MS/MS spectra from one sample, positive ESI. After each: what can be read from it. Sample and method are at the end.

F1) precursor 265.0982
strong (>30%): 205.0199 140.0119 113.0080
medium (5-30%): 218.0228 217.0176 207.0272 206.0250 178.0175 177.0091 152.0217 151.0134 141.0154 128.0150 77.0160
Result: Best ion formula, uncertain: C16H13N2O2+. This scan alone may not settle the call. Much of the strong signal is not assigned to this ion. Observed at 1.3 min.

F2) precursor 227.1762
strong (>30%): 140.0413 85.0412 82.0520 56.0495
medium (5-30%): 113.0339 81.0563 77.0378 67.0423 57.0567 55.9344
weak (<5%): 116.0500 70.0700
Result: Best ion formula, uncertain: C12H23N2O2+. This scan alone may not settle the call. (p = 0.66). Observed at 1.4 min.
Structure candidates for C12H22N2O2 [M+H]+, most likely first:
- 1-N,2-N-bis(prop-2-enoxy)cyclohexane-1,2-diamine, C=CCONC1CCCCC1NOCC=C: 10%
- CC(=NOCC(O)CNC(C)(C)C)C1C=C1 (in silico): 8%
- none of these: 82%
Peak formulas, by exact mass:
- 56.0495 = C3H6N+
- 77.0378 = C6H5+
- 113.0339 = C4H5N2O2+
- 116.0500 = C8H6N+

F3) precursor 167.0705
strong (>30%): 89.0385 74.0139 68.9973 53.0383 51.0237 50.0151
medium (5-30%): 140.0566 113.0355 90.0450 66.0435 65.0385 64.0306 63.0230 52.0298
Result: Ion C9H11O3+, likely [M+H]+ of C9H10O3; structure open. (p = 0.76). Observed at 1.4 min.
Structure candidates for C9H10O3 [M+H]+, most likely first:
- 4-Methoxybenzyl formate, COc1ccc(COC=O)cc1: 19%
- Methyl 4-methoxybenzoate, COC(=O)c1ccc(OC)cc1: 4%
- 3-methoxycyclohepta-1,3,5-triene-1-carboxylic acid, COC1=CC=CCC(C(=O)O)=C1: 3%
- none of these: 74%
Peak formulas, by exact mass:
- 51.0237 = C4H3+
- 53.0383 = C4H5+
- 63.0230 = C5H3+
- 65.0385 = C5H5+
- 68.9973 = C3HO2+ (loss of C6H10O)
- 89.0385 = C7H5+ (loss of C2H6O3)

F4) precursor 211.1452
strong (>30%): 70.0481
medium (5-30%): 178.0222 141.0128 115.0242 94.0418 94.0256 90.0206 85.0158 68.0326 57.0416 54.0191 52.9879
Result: Best ion formula, uncertain: C11H19N2O2+. This scan alone may not settle the call. Much of the strong signal is not assigned to this ion. Observed at 1.2 min.

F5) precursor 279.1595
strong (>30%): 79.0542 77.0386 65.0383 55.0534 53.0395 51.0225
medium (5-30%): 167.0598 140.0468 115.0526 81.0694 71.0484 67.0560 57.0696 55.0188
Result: Best ion formula, uncertain: C16H23O4+. (p = 0.57). Observed at 1.6 min.
Peak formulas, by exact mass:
- 51.0225 = C4H3+
- 53.0395 = C4H5+
- 55.0188 = C3H3O+
- 55.0534 = C4H7+
- 57.0696 = C4H9+
- 65.0383 = C5H5+
- 71.0484 = C4H7O+
- 77.0386 = C6H5+
- 79.0542 = C6H7+
- 81.0694 = C6H9+
- 115.0526 = C9H7+

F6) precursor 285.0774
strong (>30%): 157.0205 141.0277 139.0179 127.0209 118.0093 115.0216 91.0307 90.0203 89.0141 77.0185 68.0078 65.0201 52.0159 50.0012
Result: Best ion formula, uncertain: C16H13O5+. This scan alone may not settle the call. Much of the strong signal is not assigned to this ion. Observed at 1.5 min.

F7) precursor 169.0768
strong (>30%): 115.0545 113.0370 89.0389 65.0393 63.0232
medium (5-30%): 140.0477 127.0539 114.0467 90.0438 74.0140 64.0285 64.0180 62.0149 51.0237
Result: Tentatively Norharman, c1ccc2c(c1)[nH]c1cnccc12 (C11H8N2, [M+H]+). (p = 0.53). Observed at 1.4 min.
Structure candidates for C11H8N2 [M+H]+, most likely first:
- Norharman, c1ccc2c(c1)[nH]c1cnccc12: 53%
- C1=Cc2c[nH]c3cccc(c23)C=N1: 4%
- none of these: 43%
Peak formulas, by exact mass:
- 51.0237 = C4H3+
- 63.0232 = C5H3+
- 64.0180 = C4H2N+
- 65.0393 = C5H5+
- 89.0389 = C7H5+ (loss of C4H4N2)
- 113.0370 = C9H5+ (loss of C2H4N2)
- 115.0545 = C9H7+ (loss of C2H2N2)
- 127.0539 = C10H7+ (loss of CH2N2)
- 140.0477 = C10H6N+ (loss of CH3N)

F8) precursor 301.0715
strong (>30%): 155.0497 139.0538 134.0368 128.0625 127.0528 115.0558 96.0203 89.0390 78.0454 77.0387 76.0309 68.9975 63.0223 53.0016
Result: Best ion formula, uncertain: C16H13O6+. This scan alone may not settle the call. (p = 0.83). Observed at 1.3 min.
Peak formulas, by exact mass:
- 53.0016 = C3HO+
- 63.0223 = C5H3+
- 68.9975 = C3HO2+
- 77.0387 = C6H5+
- 89.0390 = C7H5+
- 127.0528 = C10H7+
- 139.0538 = C11H7+
- 155.0497 = C11H7O+

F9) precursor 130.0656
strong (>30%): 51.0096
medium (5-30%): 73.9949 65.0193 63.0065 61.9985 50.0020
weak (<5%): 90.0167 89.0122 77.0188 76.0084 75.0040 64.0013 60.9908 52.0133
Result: [M+H]+ of C9H7N, probably Quinoline, c1ccc2ncccc2c1. (p = 0.74). Observed at 1.3 min.
Structure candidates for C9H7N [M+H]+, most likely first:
- Quinoline, c1ccc2ncccc2c1: 74%
- Isoquinoline, c1ccc2cnccc2c1: 6%
- none of these: 20%
Peak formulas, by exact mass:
- 50.0020 = C3N+ (loss of C6H8)

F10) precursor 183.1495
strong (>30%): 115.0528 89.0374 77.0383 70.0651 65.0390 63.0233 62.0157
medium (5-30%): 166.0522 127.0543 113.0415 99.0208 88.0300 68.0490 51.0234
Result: Ion C10H19N2O+, likely [M+H]+ of C10H18N2O; structure open. This scan alone may not settle the call. (p = 0.73). Observed at 1.2 min.
Peak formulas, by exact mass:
- 51.0234 = C4H3+
- 63.0233 = C5H3+
- 65.0390 = C5H5+
- 68.0490 = C4H6N+
- 70.0651 = C4H8N+
- 77.0383 = C6H5+
- 89.0374 = C7H5+ (loss of C3H14N2O)

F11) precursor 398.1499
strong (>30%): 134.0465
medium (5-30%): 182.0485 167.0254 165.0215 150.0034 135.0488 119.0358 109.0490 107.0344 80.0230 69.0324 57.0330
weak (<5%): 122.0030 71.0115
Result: Ion C16H24N5O5S+, likely [M+H]+ of C16H23N5O5S; structure open. (p = 0.81). Observed at 1.2 min.
Structure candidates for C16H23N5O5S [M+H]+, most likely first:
- 2-Methylthioribosyl-trans-zeatin, CSc1nc(NCC=C(C)CO)c2ncn(C3OC(CO)C(O)C3O)c2n1: 14%
- C=C(C)CC(O)Nc1nc(SC)nc2c1ncn2C1OC(CO)C(O)C1O: 4%
- none of these: 82%
Peak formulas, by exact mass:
- 57.0330 = C3H5O+
- 69.0324 = C4H5O+
- 71.0115 = C3H3O2+
- 80.0230 = C3H2N3+
- 119.0358 = C5H3N4+
- 134.0465 = C5H4N5+

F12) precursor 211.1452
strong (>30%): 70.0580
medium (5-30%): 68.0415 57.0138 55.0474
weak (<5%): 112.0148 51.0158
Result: Best ion formula, uncertain: C11H19N2O2+. This scan alone may not settle the call. Much of the strong signal is not assigned to this ion. Observed at 1.2 min.

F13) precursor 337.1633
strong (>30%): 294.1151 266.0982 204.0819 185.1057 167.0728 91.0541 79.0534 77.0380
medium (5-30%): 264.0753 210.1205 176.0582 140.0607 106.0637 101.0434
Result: By mass alone: 91.0541 C7H7+. Commonly read as 91.0541 (benzyl or tropylium), though other structures fit. Formula: undetermined. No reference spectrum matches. Observed at 1.6 min.

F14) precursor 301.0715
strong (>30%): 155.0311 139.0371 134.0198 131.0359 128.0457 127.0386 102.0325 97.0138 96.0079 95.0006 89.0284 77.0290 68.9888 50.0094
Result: The ion is C16H13O6+. This scan alone may not settle the call. Much of the strong signal is not assigned to this ion. Observed at 1.4 min.

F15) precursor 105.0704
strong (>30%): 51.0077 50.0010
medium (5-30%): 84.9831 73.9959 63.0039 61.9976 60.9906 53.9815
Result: Best ion formula, uncertain: C8H9+. Much of the strong signal is not assigned to this ion. Observed at 1.4 min.

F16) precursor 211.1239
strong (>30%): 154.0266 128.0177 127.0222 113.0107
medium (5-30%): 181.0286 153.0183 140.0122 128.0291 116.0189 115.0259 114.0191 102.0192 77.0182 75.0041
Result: The ion is C14H15N2+. This scan alone may not settle the call. Much of the strong signal is not assigned to this ion. Observed at 1.3 min.

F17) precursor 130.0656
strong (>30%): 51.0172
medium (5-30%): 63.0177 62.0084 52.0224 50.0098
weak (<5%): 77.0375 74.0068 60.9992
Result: Best ion formula, uncertain: C9H8N+. Much of the strong signal is not assigned to this ion. Observed at 1.3 min.

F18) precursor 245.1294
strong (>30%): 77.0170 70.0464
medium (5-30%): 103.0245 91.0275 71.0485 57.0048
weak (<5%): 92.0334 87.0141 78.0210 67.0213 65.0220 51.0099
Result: Best ion formula, uncertain: C14H17N2O2+. This scan alone may not settle the call. Much of the strong signal is not assigned to this ion. Observed at 1.3 min.

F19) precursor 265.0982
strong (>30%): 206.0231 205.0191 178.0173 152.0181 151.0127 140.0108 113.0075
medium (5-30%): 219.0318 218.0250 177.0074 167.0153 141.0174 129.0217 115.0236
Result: The ion is C16H13N2O2+. This scan alone may not settle the call. Much of the strong signal is not assigned to this ion. Observed at 1.3 min.

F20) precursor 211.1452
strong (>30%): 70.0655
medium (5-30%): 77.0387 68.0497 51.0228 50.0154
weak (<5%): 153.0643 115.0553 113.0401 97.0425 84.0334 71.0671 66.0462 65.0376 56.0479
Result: [M+H]+ of C11H18N2O2; a weak lead is Cyclo(proline-leucine), CC(C)CC1NC(=O)C2CCCN2C1=O or something close to it. Class: Carboxylic acids and derivatives. (p = 0.51). Observed at 1.2 min.
Structure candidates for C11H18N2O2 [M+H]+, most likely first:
- Cyclo(proline-leucine), CC(C)CC1NC(=O)C2CCCN2C1=O: 51%
- none of these: 49%
Peak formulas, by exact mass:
- 51.0228 = C4H3+
- 68.0497 = C4H6N+
- 70.0655 = C4H8N+
- 77.0387 = C6H5+
- 115.0553 = C9H7+ (loss of C2H12N2O2)
- 153.0643 = C7H9N2O2+ (loss of C4H10)

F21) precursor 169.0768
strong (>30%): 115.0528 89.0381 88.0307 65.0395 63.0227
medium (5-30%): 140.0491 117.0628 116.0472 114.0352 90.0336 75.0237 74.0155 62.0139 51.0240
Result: Tentatively Norharman, c1ccc2c(c1)[nH]c1cnccc12 (C11H8N2, [M+H]+). (p = 0.52). Observed at 1.4 min.
Structure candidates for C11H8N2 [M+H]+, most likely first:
- Norharman, c1ccc2c(c1)[nH]c1cnccc12: 52%
- C1=Cc2c[nH]c3cccc(c23)C=N1: 4%
- none of these: 44%
Peak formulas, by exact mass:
- 51.0240 = C4H3+
- 63.0227 = C5H3+
- 65.0395 = C5H5+
- 89.0381 = C7H5+ (loss of C4H4N2)
- 115.0528 = C9H7+ (loss of C2H2N2)
- 140.0491 = C10H6N+ (loss of CH3N)

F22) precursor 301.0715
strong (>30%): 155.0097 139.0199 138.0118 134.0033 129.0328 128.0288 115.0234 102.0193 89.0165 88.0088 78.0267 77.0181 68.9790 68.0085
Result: Best ion formula, uncertain: C16H13O6+. This scan alone may not settle the call. Much of the strong signal is not assigned to this ion. Observed at 1.3 min.

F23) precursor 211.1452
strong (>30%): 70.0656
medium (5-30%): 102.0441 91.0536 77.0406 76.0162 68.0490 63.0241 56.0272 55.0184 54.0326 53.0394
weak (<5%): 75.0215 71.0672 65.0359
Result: Ion C11H19N2O2+, likely [M+H]+ of C11H18N2O2; structure open. (p = 0.75). Observed at 1.2 min.
Structure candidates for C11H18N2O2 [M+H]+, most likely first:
- Cyclo(proline-leucine), CC(C)CC1NC(=O)C2CCCN2C1=O: 18%
- none of these: 82%
Peak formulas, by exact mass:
- 53.0394 = C4H5+
- 54.0326 = C3H4N+
- 55.0184 = C3H3O+
- 63.0241 = C5H3+
- 68.0490 = C4H6N+
- 70.0656 = C4H8N+
- 91.0536 = C7H7+

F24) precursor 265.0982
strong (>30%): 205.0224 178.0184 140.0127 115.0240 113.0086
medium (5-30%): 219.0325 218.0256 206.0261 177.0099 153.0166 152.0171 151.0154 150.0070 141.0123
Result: The ion is C16H13N2O2+. This scan alone may not settle the call. Much of the strong signal is not assigned to this ion. Observed at 1.2 min.

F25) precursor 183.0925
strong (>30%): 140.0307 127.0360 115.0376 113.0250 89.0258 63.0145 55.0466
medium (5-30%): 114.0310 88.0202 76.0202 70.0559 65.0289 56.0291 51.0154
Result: Best ion formula, uncertain: C12H11N2+. This scan alone may not settle the call. Much of the strong signal is not assigned to this ion. Observed at 1.2 min.

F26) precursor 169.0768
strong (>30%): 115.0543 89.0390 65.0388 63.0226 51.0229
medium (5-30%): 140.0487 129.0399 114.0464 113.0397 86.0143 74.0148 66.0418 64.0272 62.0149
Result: Tentatively Norharman, c1ccc2c(c1)[nH]c1cnccc12 (C11H8N2, [M+H]+). (p = 0.52). Observed at 1.4 min.
Structure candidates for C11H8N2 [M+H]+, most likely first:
- Norharman, c1ccc2c(c1)[nH]c1cnccc12: 52%
- C1=Cc2c[nH]c3cccc(c23)C=N1: 4%
- none of these: 44%
Peak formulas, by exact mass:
- 51.0229 = C4H3+
- 63.0226 = C5H3+
- 65.0388 = C5H5+
- 89.0390 = C7H5+ (loss of C4H4N2)
- 113.0397 = C9H5+ (loss of C2H4N2)
- 115.0543 = C9H7+ (loss of C2H2N2)
- 140.0487 = C10H6N+ (loss of CH3N)

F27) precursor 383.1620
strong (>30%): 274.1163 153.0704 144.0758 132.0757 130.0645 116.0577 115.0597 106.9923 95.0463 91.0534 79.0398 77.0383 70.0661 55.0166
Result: By mass alone: 70.0661 C4H8N+, 55.0166 C3H3O+. Commonly read as 70.0661 (proline immonium), though other structures fit. Formula: undetermined. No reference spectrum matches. Observed at 1.4 min.

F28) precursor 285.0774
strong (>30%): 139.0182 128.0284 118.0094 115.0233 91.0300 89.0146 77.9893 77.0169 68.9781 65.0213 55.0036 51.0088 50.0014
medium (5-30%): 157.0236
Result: The ion is C16H13O5+. This scan alone may not settle the call. Much of the strong signal is not assigned to this ion. Observed at 1.5 min.

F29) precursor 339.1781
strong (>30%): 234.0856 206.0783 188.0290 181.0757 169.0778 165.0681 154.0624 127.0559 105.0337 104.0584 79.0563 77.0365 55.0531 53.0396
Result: By mass alone: 55.0531 C4H7+, 53.0396 C4H5+. Formula: undetermined. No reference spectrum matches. Observed at 1.4 min.

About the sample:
Species: Antarctic bacteria
Instrument: Agilent QTOF
Medium: IMA
Data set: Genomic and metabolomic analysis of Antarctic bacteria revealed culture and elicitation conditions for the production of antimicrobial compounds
